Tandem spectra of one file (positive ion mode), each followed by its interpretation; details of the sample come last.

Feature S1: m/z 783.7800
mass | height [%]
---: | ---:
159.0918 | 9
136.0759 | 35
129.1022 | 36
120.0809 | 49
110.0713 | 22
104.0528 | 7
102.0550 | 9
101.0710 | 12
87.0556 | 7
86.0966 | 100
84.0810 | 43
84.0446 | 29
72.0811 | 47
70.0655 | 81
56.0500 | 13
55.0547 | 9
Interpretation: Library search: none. No formula scored well. Fragments with one fitting formula: 159.0918 C10H11N2+, 136.0759 C8H10NO+, 129.1022 C6H13N2O+, 120.0809 C8H10N+, 110.0713 C5H8N3+, 102.0550 C4H8NO2+, 101.0710 C4H9N2O+, 87.0556 C3H7N2O+, 86.0966 C5H12N+, 84.0810 C5H10N+, 84.0446 C4H6NO+, 72.0811 C4H10N+, 70.0655 C4H8N+, 56.0500 C3H6N+, 55.0547 C4H7+. Often a marker: 136.0759 (tyrosine immonium), 120.0809 (phenylalanine immonium), 110.0713 (histidine immonium); isomers are possible. Elutes at 276 s.

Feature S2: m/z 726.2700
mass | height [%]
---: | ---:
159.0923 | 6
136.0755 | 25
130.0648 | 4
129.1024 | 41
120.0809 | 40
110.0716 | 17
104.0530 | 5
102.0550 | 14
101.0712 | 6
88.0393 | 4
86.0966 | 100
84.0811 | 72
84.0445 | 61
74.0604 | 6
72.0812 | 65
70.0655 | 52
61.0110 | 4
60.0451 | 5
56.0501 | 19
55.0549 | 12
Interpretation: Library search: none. Formula candidates: C36H44N3O11S+ (score 0.15, explains 100%). Fragments with one fitting formula: 159.0923 C10H11N2+, 136.0755 C8H10NO+, 129.1024 C6H13N2O+, 120.0809 C8H10N+, 110.0716 C5H8N3+, 102.0550 C4H8NO2+, 101.0712 C4H9N2O+, 86.0966 C5H12N+, 84.0811 C5H10N+, 84.0445 C4H6NO+, 74.0604 C3H8NO+, 72.0812 C4H10N+, 70.0655 C4H8N+, 56.0501 C3H6N+, 55.0549 C4H7+. Often a marker: 136.0755 (tyrosine immonium), 120.0809 (phenylalanine immonium), 110.0716 (histidine immonium); isomers are possible. Elutes at 278 s.

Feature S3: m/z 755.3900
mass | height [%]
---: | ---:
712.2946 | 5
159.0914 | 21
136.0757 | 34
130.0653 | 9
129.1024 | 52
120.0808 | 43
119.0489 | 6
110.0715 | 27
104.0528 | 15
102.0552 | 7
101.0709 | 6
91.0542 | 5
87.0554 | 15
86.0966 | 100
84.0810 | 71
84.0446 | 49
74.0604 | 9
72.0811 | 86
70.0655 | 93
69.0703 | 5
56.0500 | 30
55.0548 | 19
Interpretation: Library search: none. Formula candidates: C36H59N4O11S+ (score 0.15, explains 100%). Fragments with one fitting formula: 159.0914 C10H11N2+, 136.0757 C8H10NO+, 130.0653 C9H8N+, 129.1024 C6H13N2O+, 120.0808 C8H10N+, 119.0489 C8H7O+, 110.0715 C5H8N3+, 102.0552 C4H8NO2+, 101.0709 C4H9N2O+, 91.0542 C7H7+, 87.0554 C3H7N2O+, 86.0966 C5H12N+, 84.0810 C5H10N+, 84.0446 C4H6NO+, 74.0604 C3H8NO+, 72.0811 C4H10N+, 70.0655 C4H8N+, 69.0703 C5H9+, 56.0500 C3H6N+, 55.0548 C4H7+. Often a marker: 159.0914 (tryptophan immonium), 136.0757 (tyrosine immonium), 120.0808 (phenylalanine immonium); isomers are possible. Elutes at 275 s.

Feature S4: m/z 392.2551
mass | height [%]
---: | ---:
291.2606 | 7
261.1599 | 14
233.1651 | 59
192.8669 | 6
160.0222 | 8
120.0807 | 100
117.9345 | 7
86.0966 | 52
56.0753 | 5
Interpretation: Tentatively Phe-Leu-Ile, CCC(C)C(NC(=O)C(CC(C)C)NC(=O)C(N)Cc1ccccc1)C(=O)O or a related isomer (C21H33N3O4, [M+H]+). Class: Polypeptides. Elutes at 211 s.
Peaks: 261.1599 = C15H21N2O2+ | 233.1651 = C14H21N2O+ | 120.0807 = C8H10N+ | 86.0966 = C5H12N+

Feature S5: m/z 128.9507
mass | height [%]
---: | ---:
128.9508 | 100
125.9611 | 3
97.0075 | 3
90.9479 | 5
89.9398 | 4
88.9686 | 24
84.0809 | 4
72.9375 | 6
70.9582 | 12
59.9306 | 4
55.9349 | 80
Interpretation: Reads as inorganic or metal-containing ion. Elutes at 223 s.

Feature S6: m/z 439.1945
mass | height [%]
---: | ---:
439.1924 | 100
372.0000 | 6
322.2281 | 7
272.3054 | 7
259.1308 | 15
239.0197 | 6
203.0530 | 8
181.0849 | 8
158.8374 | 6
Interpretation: Ion formula probably C20H32NaO9+. Elutes at 237 s.

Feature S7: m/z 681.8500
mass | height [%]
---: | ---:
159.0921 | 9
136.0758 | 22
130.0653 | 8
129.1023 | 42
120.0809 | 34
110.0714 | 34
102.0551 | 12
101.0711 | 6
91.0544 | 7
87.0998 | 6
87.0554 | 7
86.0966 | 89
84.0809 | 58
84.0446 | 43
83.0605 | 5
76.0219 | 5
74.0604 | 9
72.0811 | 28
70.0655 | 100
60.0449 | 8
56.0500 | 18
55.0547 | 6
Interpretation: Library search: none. No formula scored well. Fragments with one fitting formula: 159.0921 C10H11N2+, 136.0758 C8H10NO+, 130.0653 C9H8N+, 129.1023 C6H13N2O+, 120.0809 C8H10N+, 110.0714 C5H8N3+, 102.0551 C4H8NO2+, 101.0711 C4H9N2O+, 91.0544 C7H7+, 87.0554 C3H7N2O+, 86.0966 C5H12N+, 84.0809 C5H10N+, 84.0446 C4H6NO+, 83.0605 C4H7N2+, 74.0604 C3H8NO+, 72.0811 C4H10N+, 70.0655 C4H8N+, 60.0449 C2H6NO+, 56.0500 C3H6N+, 55.0547 C4H7+. Often a marker: 136.0758 (tyrosine immonium), 120.0809 (phenylalanine immonium), 110.0714 (histidine immonium); isomers are possible. Elutes at 270 s.

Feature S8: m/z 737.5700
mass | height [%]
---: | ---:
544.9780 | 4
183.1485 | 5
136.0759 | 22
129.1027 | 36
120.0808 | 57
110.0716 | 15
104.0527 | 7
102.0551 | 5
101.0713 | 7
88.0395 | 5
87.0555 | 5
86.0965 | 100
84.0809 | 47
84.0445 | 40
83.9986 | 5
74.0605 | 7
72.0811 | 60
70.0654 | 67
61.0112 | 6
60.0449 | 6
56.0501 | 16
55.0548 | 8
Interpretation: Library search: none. No formula scored well. Fragments with one fitting formula: 136.0759 C8H10NO+, 129.1027 C6H13N2O+, 120.0808 C8H10N+, 110.0716 C5H8N3+, 102.0551 C4H8NO2+, 101.0713 C4H9N2O+, 88.0395 C3H6NO2+, 87.0555 C3H7N2O+, 86.0965 C5H12N+, 84.0809 C5H10N+, 84.0445 C4H6NO+, 74.0605 C3H8NO+, 72.0811 C4H10N+, 70.0654 C4H8N+, 60.0449 C2H6NO+, 56.0501 C3H6N+, 55.0548 C4H7+. Often a marker: 136.0759 (tyrosine immonium), 120.0808 (phenylalanine immonium), 110.0716 (histidine immonium); isomers are possible. Elutes at 283 s.

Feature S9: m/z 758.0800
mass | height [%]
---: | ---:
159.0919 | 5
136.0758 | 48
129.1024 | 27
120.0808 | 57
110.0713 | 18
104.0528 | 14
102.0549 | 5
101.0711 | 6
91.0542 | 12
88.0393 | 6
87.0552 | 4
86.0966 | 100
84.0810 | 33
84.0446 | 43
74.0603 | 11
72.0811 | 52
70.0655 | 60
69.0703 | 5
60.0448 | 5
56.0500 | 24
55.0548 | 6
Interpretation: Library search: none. No formula scored well. Fragments with one fitting formula: 136.0758 C8H10NO+, 129.1024 C6H13N2O+, 120.0808 C8H10N+, 110.0713 C5H8N3+, 101.0711 C4H9N2O+, 91.0542 C7H7+, 88.0393 C3H6NO2+, 86.0966 C5H12N+, 84.0810 C5H10N+, 84.0446 C4H6NO+, 74.0603 C3H8NO+, 72.0811 C4H10N+, 70.0655 C4H8N+, 69.0703 C5H9+, 56.0500 C3H6N+, 55.0548 C4H7+. Often a marker: 136.0758 (tyrosine immonium), 120.0808 (phenylalanine immonium), 110.0713 (histidine immonium); isomers are possible. Elutes at 304 s.

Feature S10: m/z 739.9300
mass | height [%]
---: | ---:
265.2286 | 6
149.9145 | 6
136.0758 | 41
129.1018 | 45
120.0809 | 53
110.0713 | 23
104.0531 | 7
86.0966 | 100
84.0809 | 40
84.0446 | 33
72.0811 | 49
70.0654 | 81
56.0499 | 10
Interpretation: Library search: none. No formula scored well. Fragments with one fitting formula: 136.0758 C8H10NO+, 120.0809 C8H10N+, 110.0713 C5H8N3+, 86.0966 C5H12N+, 84.0809 C5H10N+, 84.0446 C4H6NO+, 72.0811 C4H10N+, 70.0654 C4H8N+, 56.0499 C3H6N+. Often a marker: 136.0758 (tyrosine immonium), 120.0809 (phenylalanine immonium), 110.0713 (histidine immonium); isomers are possible. Elutes at 287 s.

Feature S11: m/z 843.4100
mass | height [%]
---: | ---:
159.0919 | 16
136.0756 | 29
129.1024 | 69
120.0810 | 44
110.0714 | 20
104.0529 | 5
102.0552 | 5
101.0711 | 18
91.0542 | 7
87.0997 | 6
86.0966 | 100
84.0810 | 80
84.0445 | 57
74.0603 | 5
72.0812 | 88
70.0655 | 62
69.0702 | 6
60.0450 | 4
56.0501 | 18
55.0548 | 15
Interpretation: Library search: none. No formula scored well. Fragments with one fitting formula: 159.0919 C10H11N2+, 136.0756 C8H10NO+, 129.1024 C6H13N2O+, 120.0810 C8H10N+, 110.0714 C5H8N3+, 102.0552 C4H8NO2+, 101.0711 C4H9N2O+, 91.0542 C7H7+, 86.0966 C5H12N+, 84.0810 C5H10N+, 84.0445 C4H6NO+, 74.0603 C3H8NO+, 72.0812 C4H10N+, 70.0655 C4H8N+, 69.0702 C5H9+, 56.0501 C3H6N+, 55.0548 C4H7+. Often a marker: 159.0919 (tryptophan immonium), 136.0756 (tyrosine immonium), 120.0810 (phenylalanine immonium); isomers are possible. Elutes at 278 s.

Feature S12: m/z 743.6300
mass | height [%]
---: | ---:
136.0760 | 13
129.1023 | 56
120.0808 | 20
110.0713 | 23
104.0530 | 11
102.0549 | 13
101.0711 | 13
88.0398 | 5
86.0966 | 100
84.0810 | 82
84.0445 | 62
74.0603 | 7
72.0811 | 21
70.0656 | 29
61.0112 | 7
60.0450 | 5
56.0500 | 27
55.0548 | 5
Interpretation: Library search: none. Formula candidates: C46H83N2O5+ (score 0.40, explains 86%). Fragments with one fitting formula: 136.0760 C8H10NO+, 129.1023 C6H13N2O+, 120.0808 C8H10N+, 110.0713 C5H8N3+, 102.0549 C4H8NO2+, 101.0711 C4H9N2O+, 86.0966 C5H12N+, 84.0810 C5H10N+, 84.0445 C4H6NO+, 74.0603 C3H8NO+, 72.0811 C4H10N+, 70.0656 C4H8N+, 56.0500 C3H6N+. Often a marker: 120.0808 (phenylalanine immonium), 110.0713 (histidine immonium), 86.0966 (leucine or isoleucine immonium); isomers are possible. Elutes at 273 s.

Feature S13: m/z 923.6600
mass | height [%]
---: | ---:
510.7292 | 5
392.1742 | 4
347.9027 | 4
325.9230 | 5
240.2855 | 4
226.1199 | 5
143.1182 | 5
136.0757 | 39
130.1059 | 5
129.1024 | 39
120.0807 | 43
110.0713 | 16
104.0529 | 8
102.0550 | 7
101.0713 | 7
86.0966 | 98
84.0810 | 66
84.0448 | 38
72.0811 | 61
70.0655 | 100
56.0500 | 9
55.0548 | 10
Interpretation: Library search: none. No formula scored well. Fragments with one fitting formula: 143.1182 C7H15N2O+, 136.0757 C8H10NO+, 129.1024 C6H13N2O+, 120.0807 C8H10N+, 110.0713 C5H8N3+, 102.0550 C4H8NO2+, 101.0713 C4H9N2O+, 86.0966 C5H12N+, 84.0810 C5H10N+, 84.0448 C4H6NO+, 72.0811 C4H10N+, 70.0655 C4H8N+, 56.0500 C3H6N+, 55.0548 C4H7+. Often a marker: 136.0757 (tyrosine immonium), 120.0807 (phenylalanine immonium), 110.0713 (histidine immonium); isomers are possible. Elutes at 280 s.

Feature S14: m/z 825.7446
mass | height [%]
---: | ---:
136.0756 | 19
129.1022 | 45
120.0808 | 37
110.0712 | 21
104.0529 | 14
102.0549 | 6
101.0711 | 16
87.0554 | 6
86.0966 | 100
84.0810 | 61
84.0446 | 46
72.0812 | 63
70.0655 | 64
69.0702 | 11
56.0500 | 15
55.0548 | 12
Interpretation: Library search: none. No formula scored well. Fragments with one fitting formula: 136.0756 C8H10NO+, 129.1022 C6H13N2O+, 120.0808 C8H10N+, 110.0712 C5H8N3+, 102.0549 C4H8NO2+, 101.0711 C4H9N2O+, 87.0554 C3H7N2O+, 86.0966 C5H12N+, 84.0810 C5H10N+, 84.0446 C4H6NO+, 72.0812 C4H10N+, 70.0655 C4H8N+, 69.0702 C5H9+, 56.0500 C3H6N+, 55.0548 C4H7+. Often a marker: 136.0756 (tyrosine immonium), 120.0808 (phenylalanine immonium), 110.0712 (histidine immonium); isomers are possible. Elutes at 280 s.

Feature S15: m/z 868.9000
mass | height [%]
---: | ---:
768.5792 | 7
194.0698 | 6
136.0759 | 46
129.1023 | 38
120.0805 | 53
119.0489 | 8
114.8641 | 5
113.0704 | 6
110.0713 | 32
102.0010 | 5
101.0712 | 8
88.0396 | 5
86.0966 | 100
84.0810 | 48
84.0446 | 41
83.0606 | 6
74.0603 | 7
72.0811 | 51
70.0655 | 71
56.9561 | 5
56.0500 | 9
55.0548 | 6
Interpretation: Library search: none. No formula scored well. Fragments with one fitting formula: 136.0759 C8H10NO+, 129.1023 C6H13N2O+, 120.0805 C8H10N+, 110.0713 C5H8N3+, 101.0712 C4H9N2O+, 86.0966 C5H12N+, 84.0810 C5H10N+, 84.0446 C4H6NO+, 83.0606 C4H7N2+, 74.0603 C3H8NO+, 72.0811 C4H10N+, 70.0655 C4H8N+, 56.0500 C3H6N+, 55.0548 C4H7+. Often a marker: 136.0759 (tyrosine immonium), 120.0805 (phenylalanine immonium), 110.0713 (histidine immonium); isomers are possible. Elutes at 308 s.

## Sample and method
Sample origin: Mus musculus
MS platform: Q Exactive
Preparation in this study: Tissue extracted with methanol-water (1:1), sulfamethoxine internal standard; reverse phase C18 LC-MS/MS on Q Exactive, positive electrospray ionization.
Sample: material: bladder; extract: methanol-water (1:1); sex: female; method: C18 reverse phase, positive ESI, Q Exactive
Project: ABX 3D Mouse Plates 17-21
MassIVE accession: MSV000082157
